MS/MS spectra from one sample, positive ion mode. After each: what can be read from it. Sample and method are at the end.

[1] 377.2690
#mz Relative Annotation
377.2678 100 C23H37O4+ precursor
359.2589 30 C23H35O3+ (loss of H2O)
207.1383 18 C13H19O2+ (loss of C10H18O2)
205.1224 17 C13H17O2+ (loss of C10H20O2)
193.1588 17 C13H21O+ (loss of C10H16O3)
189.1275 37 C13H17O+ (loss of C10H20O3)
173.1319 21 C13H17+
165.1273 31 C11H17O+
163.1119 28 C11H15O+
159.1170 26 C12H15+
155.1067 19 C9H15O2+
151.1117 22 C10H15O+
149.1327 22 C11H17+
149.0965 38 C10H13O+
147.1169 27 C11H15+
145.1014 17 C11H13+
141.0912 24 C8H13O2+
135.0802 24
133.1011 25
127.1118 46 C8H15O+
125.0961 85
123.0804 44
121.1013 33
119.0857 28 C9H11+
111.0805 18 C7H11O+
109.1013 30 C8H13+
109.0650 27 C7H9O+
107.0856 47 C8H11+
105.0700 19 C8H9+
99.0807 20 C6H11O+
99.0441 27 C5H7O2+
97.0649 19 C6H9O+
95.0856 38 C7H11+
93.0699 32 C7H9+
85.0648 20 C5H9O+
81.0702 31 C6H9+
ID: Best ion formula, uncertain: C23H37O4+. A better scan would help confirm this. Retention 5.6 min.

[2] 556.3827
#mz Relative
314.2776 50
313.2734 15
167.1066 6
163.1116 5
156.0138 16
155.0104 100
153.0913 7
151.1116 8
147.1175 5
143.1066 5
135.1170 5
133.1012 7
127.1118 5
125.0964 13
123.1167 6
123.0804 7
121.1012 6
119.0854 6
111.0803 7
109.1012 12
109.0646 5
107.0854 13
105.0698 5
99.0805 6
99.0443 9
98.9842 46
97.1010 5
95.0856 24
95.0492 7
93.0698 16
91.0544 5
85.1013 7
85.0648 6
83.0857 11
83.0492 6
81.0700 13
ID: Small ions: 153.0913 C9H13O2+, 151.1116 C10H15O+, 143.1066 C8H15O2+, 127.1118 C8H15O+, 123.1167 C9H15+, 119.0854 C9H11+, 111.0803 C7H11O+, 109.1012 C8H13+, 109.0646 C7H9O+, 107.0854 C8H11+, 105.0698 C8H9+, 99.0805 C6H11O+, 99.0443 C5H7O2+, 97.1010 C7H13+, 95.0856 C7H11+, 95.0492 C6H7O+, 93.0698 C7H9+, 85.1013 C6H13+, 85.0648 C5H9O+, 83.0857 C6H11+, 83.0492 C5H7O+, 81.0700 C6H9+. Retention 5.6 min.

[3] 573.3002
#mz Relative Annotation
313.2738 100
239.2367 4 C16H31O+
155.0104 23
109.1012 5 C8H13+
98.9842 10
95.0856 8 C7H11+
85.1012 7 C6H13+
83.0856 4
81.0700 5 C6H9+
ID: Best ion formula, uncertain: C23H41N8O9+. The call may need more than this one scan. Retention 5.6 min.

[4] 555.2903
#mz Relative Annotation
401.2889 3
393.2390 4
317.0631 5 C9H18O10P+
313.2737 62 C19H37O3+
239.2369 7 C16H31O+
155.0104 100 C3H8O5P+
125.0964 4
123.1171 4
109.1013 11 C8H13+
109.0285 4 C6H5O2+
98.9842 31 H4O4P+
97.1012 6 C7H13+
95.0857 17 C7H11+
85.1011 9 C6H13+
83.0856 7 C6H11+
81.0700 10 C6H9+
81.0335 4
ID: Likely the lipid LPI 16:0 (C25H49O12P, [M+H-H2O]+). Retention 5.6 min.

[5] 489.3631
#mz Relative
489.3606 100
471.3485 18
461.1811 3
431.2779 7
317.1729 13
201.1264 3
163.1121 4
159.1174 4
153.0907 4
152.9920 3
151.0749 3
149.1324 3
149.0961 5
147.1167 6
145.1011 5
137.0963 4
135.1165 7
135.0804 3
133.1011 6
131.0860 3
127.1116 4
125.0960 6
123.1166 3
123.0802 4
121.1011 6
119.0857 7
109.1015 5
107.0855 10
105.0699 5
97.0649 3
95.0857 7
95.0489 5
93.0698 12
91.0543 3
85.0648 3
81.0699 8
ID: Small ions: 163.1121 C11H15O+, 159.1174 C12H15+, 149.1324 C11H17+, 149.0961 C10H13O+, 147.1167 C11H15+, 145.1011 C11H13+, 137.0963 C9H13O+, 135.1165 C10H15+, 131.0860 C10H11+, 127.1116 C8H15O+, 123.1166 C9H15+, 119.0857 C9H11+, 109.1015 C8H13+, 107.0855 C8H11+, 105.0699 C8H9+, 97.0649 C6H9O+, 95.0857 C7H11+, 95.0489 C6H7O+, 93.0698 C7H9+, 91.0543 C7H7+, 85.0648 C5H9O+, 81.0699 C6H9+. Often a marker: 91.0543 (benzyl or tropylium); isomers are possible. Retention 5.6 min.

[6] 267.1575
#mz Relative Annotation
267.1567 100 C13H24NaO4+ precursor
249.1851 10
249.1470 4 C13H22NaO3+ (loss of H2O)
239.2008 25
221.1896 4
209.1169 10
203.1793 7
175.1114 5 C12H15O+ (loss of CH9NaO3)
165.0910 4 C10H13O2+ (loss of C3H11NaO2)
163.1118 4 C11H15O+ (loss of C2H9NaO3)
149.0960 5 C10H13O+ (loss of C3H11NaO3)
147.1168 8 C11H15+ (loss of C2H9NaO4)
139.1116 11 C9H15O+ (loss of C4H9NaO3)
137.0961 6 C9H13O+ (loss of C4H11NaO3)
137.0596 7 C8H9O2+ (loss of C5H15NaO2)
135.0804 4
133.1014 13
131.0856 5 C10H11+ (loss of C3H13NaO4)
123.0803 7
121.1011 8
119.0853 9 C9H11+ (loss of C4H13NaO4)
113.0595 5 C6H9O2+ (loss of C7H15NaO2)
111.0804 7 C7H11O+ (loss of C6H13NaO3)
109.1010 6 C8H13+ (loss of C5H11NaO4)
109.0648 18 C7H9O+ (loss of C6H15NaO3)
107.0854 8 C8H11+ (loss of C5H13NaO4)
105.0698 6 C8H9+ (loss of C5H15NaO4)
99.0440 6 C5H7O2+ (loss of C8H17NaO2)
97.0648 7 C6H9O+ (loss of C7H15NaO3)
95.0856 14 C7H11+ (loss of C6H13NaO4)
95.0492 6 C6H7O+ (loss of C7H17NaO3)
93.0697 10 C7H9+ (loss of C6H15NaO4)
91.0538 5 C7H7+ (loss of C6H17NaO4)
85.0648 6 C5H9O+ (loss of C8H15NaO3)
83.0492 5 C5H7O+ (loss of C8H17NaO3)
81.0700 12 C6H9+ (loss of C7H15NaO4)
ID: Best ion formula, uncertain: C13H24NaO4+. This ion alone may not settle the call. Retention 5.7 min.

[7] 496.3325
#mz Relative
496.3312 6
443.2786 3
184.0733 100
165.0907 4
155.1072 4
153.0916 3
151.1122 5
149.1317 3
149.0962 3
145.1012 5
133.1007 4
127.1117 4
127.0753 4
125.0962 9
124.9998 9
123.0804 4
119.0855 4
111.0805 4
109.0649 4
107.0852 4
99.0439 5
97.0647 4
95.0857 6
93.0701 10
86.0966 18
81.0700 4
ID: Small ions: 99.0439 C5H7O2+, 95.0857 C7H11+, 93.0701 C7H9+, 86.0966 C5H12N+. Retention 5.7 min.

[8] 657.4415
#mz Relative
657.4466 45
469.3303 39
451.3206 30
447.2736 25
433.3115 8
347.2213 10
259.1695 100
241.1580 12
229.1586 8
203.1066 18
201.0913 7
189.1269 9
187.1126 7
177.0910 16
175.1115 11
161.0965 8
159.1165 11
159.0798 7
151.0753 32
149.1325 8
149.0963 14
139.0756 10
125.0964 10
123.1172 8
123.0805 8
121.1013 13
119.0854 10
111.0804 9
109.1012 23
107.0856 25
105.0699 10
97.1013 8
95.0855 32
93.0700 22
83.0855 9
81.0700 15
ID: Small ions: 159.1165 C12H15+, 149.1325 C11H17+, 149.0963 C10H13O+, 139.0756 C8H11O2+, 123.1172 C9H15+, 119.0854 C9H11+, 111.0804 C7H11O+, 109.1012 C8H13+, 107.0856 C8H11+, 105.0699 C8H9+, 97.1013 C7H13+, 95.0855 C7H11+, 93.0700 C7H9+, 83.0855 C6H11+, 81.0700 C6H9+. Tentative formulas, best first: C33H61N4O9+, score 0.12. Retention 5.7 min.

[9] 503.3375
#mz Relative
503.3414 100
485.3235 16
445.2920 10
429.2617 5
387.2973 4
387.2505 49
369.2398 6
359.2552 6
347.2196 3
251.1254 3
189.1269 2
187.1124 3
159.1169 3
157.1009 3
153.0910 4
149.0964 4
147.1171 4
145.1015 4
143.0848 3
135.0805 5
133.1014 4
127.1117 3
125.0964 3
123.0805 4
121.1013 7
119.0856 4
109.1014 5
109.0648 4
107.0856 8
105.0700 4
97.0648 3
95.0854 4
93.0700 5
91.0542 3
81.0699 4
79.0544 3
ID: Small ions: 159.1169 C12H15+, 157.1009 C12H13+, 149.0964 C10H13O+, 147.1171 C11H15+, 145.1015 C11H13+, 127.1117 C8H15O+, 119.0856 C9H11+, 109.1014 C8H13+, 109.0648 C7H9O+, 107.0856 C8H11+, 105.0700 C8H9+, 97.0648 C6H9O+, 95.0854 C7H11+, 93.0700 C7H9+, 91.0542 C7H7+, 81.0699 C6H9+, 79.0544 C6H7+. Retention 5.8 min.

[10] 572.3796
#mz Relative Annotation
227.1639 15 C13H23O3+
209.1536 69 C13H21O2+
191.1430 29 C13H19O+
173.1327 24 C13H17+
153.0910 23 C9H13O2+
151.1121 52 C10H15O+
149.1328 17 C11H17+
149.0961 14 C10H13O+
145.1013 17 C11H13+
143.1066 37 C8H15O2+
135.1167 13 C10H15+
135.0806 17
133.1006 28
131.0856 16 C10H11+
127.1117 55 C8H15O+
127.0750 15 C7H11O2+
125.0962 58
123.0803 66
121.1013 25
119.0853 21 C9H11+
111.0803 16 C7H11O+
109.1013 100 C8H13+
109.0649 29 C7H9O+
107.0853 58 C8H11+
105.0700 21 C8H9+
99.0807 13 C6H11O+
99.0440 31 C5H7O2+
97.0648 20 C6H9O+
95.0855 28 C7H11+
95.0490 21 C6H7O+
93.0701 39 C7H9+
91.0543 18 C7H7+
85.0650 27 C5H9O+
83.0493 23 C5H7O+
81.0701 30 C6H9+
79.0544 22 C6H7+
ID: C30H54NO9+; most likely C30H50O9 as [M+NH4]+. No structure assigned. A better scan would help confirm this. Retention 5.8 min.

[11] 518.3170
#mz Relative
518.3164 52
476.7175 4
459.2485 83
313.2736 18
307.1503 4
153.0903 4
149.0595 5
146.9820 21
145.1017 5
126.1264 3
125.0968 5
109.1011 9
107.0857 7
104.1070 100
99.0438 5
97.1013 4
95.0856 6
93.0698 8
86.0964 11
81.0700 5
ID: Small ions: 109.1011 C8H13+, 107.0857 C8H11+, 104.1070 C5H14NO+, 95.0856 C7H11+, 93.0698 C7H9+, 86.0964 C5H12N+, 81.0700 C6H9+. Often a marker: 104.1070 (choline); isomers are possible. Retention 5.8 min.

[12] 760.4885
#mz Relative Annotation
707.4270 12
569.3319 15 C30H49O10+ (loss of C9H21NO3)
551.3196 12
537.3400 15
519.3294 7
455.2673 6
437.2513 8
419.2415 6
415.2326 27 C21H35O8+
399.2392 31 C21H35O7+
397.2218 24 C21H33O7+
381.2262 8 C21H33O6+
293.2110 33 C18H29O3+
275.2010 20 C18H27O2+
245.1377 10 C12H21O5+
227.1279 100 C12H19O4+
193.1221 13 C12H17O2+
189.1122 54 C9H17O4+
177.1279 6 C12H17O+
171.1015 14 C9H15O3+
163.1119 10 C11H15O+
157.1011 6 C12H13+
153.0907 16 C9H13O2+
151.1116 12 C10H15O+
135.0803 9
125.0961 70
119.0853 8 C9H11+
111.0809 9 C7H11O+
109.1010 28 C8H13+
107.0854 24 C8H11+
97.1012 48 C7H13+
95.0856 10 C7H11+
95.0490 9 C6H7O+
93.0699 9 C7H9+
83.0856 13 C6H11+
81.0700 8 C6H9+
ID: C39H70NO13+; most likely C39H66O13 as [M+NH4]+. No structure assigned. Retention 5.8 min.

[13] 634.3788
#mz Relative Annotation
599.3440 22 C31H51O11+ (loss of H2O + NH3)
487.2655 6
443.2644 22 C23H39O8+ (loss of C8H17NO4)
429.2485 25 C22H37O8+
401.2176 14 C20H33O8+
397.2245 6
383.2075 39 C20H31O7+
365.1987 8
245.1382 12 C12H21O5+
231.1230 9 C11H19O5+
227.1277 100 C12H19O4+
217.1443 29 C11H21O4+
213.1118 67 C11H17O4+
208.1902 6
189.1115 47 C9H17O4+
175.1095 7
175.0968 27 C8H15O4+
171.1016 20 C9H15O3+
157.0859 28 C8H13O3+
153.0913 21 C9H13O2+
143.1068 8 C8H15O2+
139.0759 13 C8H11O2+
135.0802 21
125.0959 83
111.0804 26 C7H11O+
109.1014 8 C8H13+
107.0856 23 C8H11+
97.1012 37 C7H13+
93.0698 10 C7H9+
83.0857 40 C6H11+
81.0700 11 C6H9+
ID: C31H56NO12+; most likely C31H52O12 as [M+NH4]+. No structure assigned. Retention 5.8 min.

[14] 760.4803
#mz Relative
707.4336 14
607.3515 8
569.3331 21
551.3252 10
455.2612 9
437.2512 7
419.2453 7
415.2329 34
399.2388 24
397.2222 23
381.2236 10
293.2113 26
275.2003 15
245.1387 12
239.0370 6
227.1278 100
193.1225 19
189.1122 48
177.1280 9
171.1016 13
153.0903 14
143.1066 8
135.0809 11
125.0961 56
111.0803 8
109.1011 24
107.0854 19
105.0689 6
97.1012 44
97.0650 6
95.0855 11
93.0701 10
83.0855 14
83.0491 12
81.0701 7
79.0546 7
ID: Small ions: 171.1016 C9H15O3+, 143.1066 C8H15O2+, 111.0803 C7H11O+, 109.1011 C8H13+, 107.0854 C8H11+, 97.1012 C7H13+, 97.0650 C6H9O+, 95.0855 C7H11+, 93.0701 C7H9+, 83.0855 C6H11+, 83.0491 C5H7O+, 81.0701 C6H9+, 79.0546 C6H7+. Retention 5.8 min.

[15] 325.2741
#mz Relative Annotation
325.2722 12 C20H37O3+ precursor
307.2635 69 C20H35O2+ (loss of H2O)
289.2522 38 C20H33O+ (loss of 2 H2O)
279.1956 100
261.1856 14
233.1894 13
223.1316 10
175.1483 9 C13H19+ (loss of C7H18O3)
173.1326 12 C13H17+ (loss of C7H20O3)
167.1061 10 C10H15O2+ (loss of C10H22O)
153.0913 11 C9H13O2+ (loss of C11H24O)
151.1121 17 C10H15O+ (loss of C10H22O2)
149.1329 15 C11H17+ (loss of C9H20O3)
147.1163 9 C11H15+ (loss of C9H22O3)
145.1012 13 C11H13+ (loss of C9H24O3)
137.0962 10 C9H13O+ (loss of C11H24O2)
135.1168 18 C10H15+ (loss of C10H22O3)
135.0804 13
133.1013 13
125.0955 11
123.1164 19 C9H15+
123.0803 16
121.1011 34
119.0854 17 C9H11+
109.1013 51 C8H13+
107.0856 31 C8H11+
105.0700 13 C8H9+
99.0804 19 C6H11O+
97.1012 23 C7H13+
97.0647 13 C6H9O+
95.0856 83 C7H11+
95.0488 10 C6H7O+
93.0698 26 C7H9+
83.0856 21 C6H11+
81.0701 68 C6H9+
79.0544 21 C6H7+
ID: Ion formula C20H37O3+; adduct and structure open. Retention 5.8 min.

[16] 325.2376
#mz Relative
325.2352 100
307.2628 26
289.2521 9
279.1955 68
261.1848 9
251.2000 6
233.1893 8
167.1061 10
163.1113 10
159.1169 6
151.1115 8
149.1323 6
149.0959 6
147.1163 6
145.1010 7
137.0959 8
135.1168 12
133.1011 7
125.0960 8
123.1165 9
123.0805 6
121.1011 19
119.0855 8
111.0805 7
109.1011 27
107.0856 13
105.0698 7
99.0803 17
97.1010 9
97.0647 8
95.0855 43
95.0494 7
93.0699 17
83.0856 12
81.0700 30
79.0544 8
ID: Precursor loses C2H6O to 279.1955. Tentative formulas, best first: C19H33O4+, score 0.82. If C19H33O4+: fragments: 279.1955 C17H27O3+, 261.1848 C17H25O2+, 251.2000 C16H27O2+, 233.1893 C16H25O+, 167.1061 C10H15O2+, 163.1113 C11H15O+, 159.1169 C12H15+, 151.1115 C10H15O+, 149.1323 C11H17+, 149.0959 C10H13O+, 147.1163 C11H15+, 145.1010 C11H13+, 137.0959 C9H13O+, 135.1168 C10H15+, 123.1165 C9H15+, 119.0855 C9H11+, 111.0805 C7H11O+, 109.1011 C8H13+, 107.0856 C8H11+, 105.0698 C8H9+, 99.0803 C6H11O+, 97.1010 C7H13+, 97.0647 C6H9O+, 95.0855 C7H11+, 95.0494 C6H7O+, 93.0699 C7H9+, 83.0856 C6H11+, 81.0700 C6H9+, 79.0544 C6H7+. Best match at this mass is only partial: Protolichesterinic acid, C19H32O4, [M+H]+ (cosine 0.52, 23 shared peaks). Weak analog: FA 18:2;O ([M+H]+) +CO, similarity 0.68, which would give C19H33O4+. Retention 5.8 min.

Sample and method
Instrument: Q Exactive
Study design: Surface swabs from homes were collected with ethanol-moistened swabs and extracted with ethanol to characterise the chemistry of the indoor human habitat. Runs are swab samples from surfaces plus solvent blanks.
Run type: blank
Project: Homechem LCMS data
Keywords: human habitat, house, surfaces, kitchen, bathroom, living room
